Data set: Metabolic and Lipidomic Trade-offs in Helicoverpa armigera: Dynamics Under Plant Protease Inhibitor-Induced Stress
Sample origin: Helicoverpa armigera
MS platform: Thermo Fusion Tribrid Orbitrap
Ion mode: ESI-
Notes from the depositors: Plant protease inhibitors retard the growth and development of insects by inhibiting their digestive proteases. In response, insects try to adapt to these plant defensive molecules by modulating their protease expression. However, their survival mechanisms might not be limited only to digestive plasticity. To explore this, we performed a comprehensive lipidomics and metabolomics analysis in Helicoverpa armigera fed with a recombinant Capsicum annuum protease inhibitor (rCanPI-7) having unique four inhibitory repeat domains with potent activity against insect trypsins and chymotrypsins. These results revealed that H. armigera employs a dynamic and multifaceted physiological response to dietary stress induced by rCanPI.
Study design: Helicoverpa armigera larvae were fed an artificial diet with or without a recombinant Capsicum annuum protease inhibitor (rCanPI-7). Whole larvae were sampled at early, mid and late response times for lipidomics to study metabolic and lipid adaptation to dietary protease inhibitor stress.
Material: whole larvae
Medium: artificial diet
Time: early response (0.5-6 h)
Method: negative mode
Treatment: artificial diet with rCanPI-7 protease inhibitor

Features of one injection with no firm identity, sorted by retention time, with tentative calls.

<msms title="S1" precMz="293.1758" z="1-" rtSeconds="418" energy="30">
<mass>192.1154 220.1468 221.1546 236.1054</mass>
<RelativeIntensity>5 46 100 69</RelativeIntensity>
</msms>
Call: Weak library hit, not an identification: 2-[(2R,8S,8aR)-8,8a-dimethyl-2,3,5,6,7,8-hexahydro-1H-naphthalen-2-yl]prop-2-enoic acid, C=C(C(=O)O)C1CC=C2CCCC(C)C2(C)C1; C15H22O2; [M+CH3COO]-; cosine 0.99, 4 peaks. Formula candidates: C17H25O4-, score 0.90.

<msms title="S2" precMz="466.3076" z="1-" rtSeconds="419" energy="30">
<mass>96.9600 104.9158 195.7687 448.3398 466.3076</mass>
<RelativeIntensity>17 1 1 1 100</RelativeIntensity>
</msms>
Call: C27H45O4S-; most likely C27H46O4S as [M-H]-. No structure assigned. Likely class: Steroids and steroid derivatives. What was isolated is the M+1 isotope of that ion. Estimated probability 0.83.

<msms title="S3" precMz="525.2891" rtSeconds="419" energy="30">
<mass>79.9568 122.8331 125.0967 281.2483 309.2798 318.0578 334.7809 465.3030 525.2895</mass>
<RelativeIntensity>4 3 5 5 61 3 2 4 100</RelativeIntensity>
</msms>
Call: Formula candidates: C28H45O7S-, score 0.61; C31H41O7-, score 0.09. Top candidate: [M-H]- of C28H46O7S.

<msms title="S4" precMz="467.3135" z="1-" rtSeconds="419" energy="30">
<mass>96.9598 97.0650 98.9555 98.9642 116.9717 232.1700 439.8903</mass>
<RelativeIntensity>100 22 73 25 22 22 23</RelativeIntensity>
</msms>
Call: The ion is C27H45O4S-. What was isolated is the M+2 isotope of that ion.

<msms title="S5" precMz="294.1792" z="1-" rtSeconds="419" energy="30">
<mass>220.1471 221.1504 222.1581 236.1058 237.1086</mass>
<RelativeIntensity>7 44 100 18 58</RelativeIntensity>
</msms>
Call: The ion is C17H25O4-. What was isolated is the M+1 isotope of that ion.

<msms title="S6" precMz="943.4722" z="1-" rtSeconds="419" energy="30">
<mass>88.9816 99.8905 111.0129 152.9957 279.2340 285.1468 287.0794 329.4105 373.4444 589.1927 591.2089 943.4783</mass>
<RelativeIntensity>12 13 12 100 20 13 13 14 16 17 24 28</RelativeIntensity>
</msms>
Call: [M+Na-2H]- of C45H80O15P2; a weak lead is CCC=CC=CC=CCCCCCCCCCC(=O)OCC(O)COP(=O)(O)OCC(O)COP(=O)(O)OCC(O)COC(=O)CCCCCCCCC=CC=CCCCCC or something close to it. Likely class: Glycerophospholipids. Another ion of the same compound would help confirm this. Estimated probability 0.52.

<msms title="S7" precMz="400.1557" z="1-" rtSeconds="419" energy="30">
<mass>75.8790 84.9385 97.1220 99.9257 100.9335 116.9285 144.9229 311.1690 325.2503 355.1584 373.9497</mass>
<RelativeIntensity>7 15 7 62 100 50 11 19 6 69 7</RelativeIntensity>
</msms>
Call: Likely metal adduct ion. Estimated probability 0.57.

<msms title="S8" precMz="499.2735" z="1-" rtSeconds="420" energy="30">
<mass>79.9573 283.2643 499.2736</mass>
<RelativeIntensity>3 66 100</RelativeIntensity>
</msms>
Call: Ion formula probably C26H43O7S-. Estimated probability 0.51.

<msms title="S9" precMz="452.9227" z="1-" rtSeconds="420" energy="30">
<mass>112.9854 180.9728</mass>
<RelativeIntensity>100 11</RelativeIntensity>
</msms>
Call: Probably not a sample metabolite as such: salt cluster ion, C7H7O14Na6-. Estimated probability 0.96.

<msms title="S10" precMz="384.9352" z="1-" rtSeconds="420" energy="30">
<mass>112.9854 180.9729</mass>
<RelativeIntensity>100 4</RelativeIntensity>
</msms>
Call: Probably not a sample metabolite as such: salt cluster ion, C6O6F9Na2-. Estimated probability 0.96.

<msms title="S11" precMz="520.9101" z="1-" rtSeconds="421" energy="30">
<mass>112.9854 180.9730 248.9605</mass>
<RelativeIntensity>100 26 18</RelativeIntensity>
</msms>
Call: Likely inorganic or metal-containing ion. Estimated probability 0.80.

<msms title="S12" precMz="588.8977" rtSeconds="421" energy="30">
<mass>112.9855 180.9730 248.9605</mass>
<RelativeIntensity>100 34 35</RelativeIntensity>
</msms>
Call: Likely inorganic or metal-containing ion. Estimated probability 0.80.

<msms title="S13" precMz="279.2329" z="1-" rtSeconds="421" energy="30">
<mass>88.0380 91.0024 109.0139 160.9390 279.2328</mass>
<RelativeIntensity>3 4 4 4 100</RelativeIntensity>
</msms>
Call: Ion formula probably C18H31O2-. May be an in-source fragment.

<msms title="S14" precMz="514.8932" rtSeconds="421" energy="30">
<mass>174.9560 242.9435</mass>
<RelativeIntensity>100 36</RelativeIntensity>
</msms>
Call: Likely inorganic or metal-containing ion. A better scan would help confirm this. Estimated probability 0.78.

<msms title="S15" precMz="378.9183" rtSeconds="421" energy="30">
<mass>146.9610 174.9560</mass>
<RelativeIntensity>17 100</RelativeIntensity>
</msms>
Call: Likely inorganic or metal-containing ion. A better scan would help confirm this. Estimated probability 0.78.

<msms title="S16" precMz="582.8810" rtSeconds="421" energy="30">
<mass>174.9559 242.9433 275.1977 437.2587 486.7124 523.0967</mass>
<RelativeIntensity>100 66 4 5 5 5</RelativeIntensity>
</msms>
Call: Likely inorganic or metal-containing ion. Estimated probability 0.65. The spectrum may be mixed.

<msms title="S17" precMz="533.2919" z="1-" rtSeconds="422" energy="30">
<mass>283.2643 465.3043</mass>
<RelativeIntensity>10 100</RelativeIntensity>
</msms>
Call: Ion formula probably C28H46NaO6S-. Another ion of the same compound would help confirm this. Estimated probability 0.57.

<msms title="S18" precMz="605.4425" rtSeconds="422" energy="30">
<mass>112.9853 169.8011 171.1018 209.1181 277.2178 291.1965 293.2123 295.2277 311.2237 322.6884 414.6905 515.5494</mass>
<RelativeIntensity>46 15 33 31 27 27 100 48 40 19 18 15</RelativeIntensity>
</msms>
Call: Ion formula probably C36H61O7-. A better scan would help confirm this. Estimated probability 0.69.

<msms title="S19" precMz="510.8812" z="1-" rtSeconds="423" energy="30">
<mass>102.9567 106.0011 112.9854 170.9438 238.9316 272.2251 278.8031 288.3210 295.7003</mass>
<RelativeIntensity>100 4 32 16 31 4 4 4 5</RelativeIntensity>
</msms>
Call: Likely inorganic or metal-containing ion. Estimated probability 0.80.

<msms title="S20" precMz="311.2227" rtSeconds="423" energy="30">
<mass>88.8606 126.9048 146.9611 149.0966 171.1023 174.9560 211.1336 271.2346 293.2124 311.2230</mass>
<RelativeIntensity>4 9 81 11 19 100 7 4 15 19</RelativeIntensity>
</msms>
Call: Ion formula probably C18H31O4-. May be an in-source fragment. Some main peaks are unassigned, so the spectrum may be mixed. The spectrum may be mixed.

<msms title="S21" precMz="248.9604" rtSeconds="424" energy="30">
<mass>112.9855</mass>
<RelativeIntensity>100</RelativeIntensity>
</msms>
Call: Likely inorganic or metal-containing ion. Estimated probability 0.65.

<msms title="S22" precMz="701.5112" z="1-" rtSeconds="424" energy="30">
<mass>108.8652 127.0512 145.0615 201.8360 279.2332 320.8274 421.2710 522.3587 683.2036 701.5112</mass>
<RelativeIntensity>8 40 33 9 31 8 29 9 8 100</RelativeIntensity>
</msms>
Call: Ion formula probably C41H69N2O7-. Estimated probability 0.66.
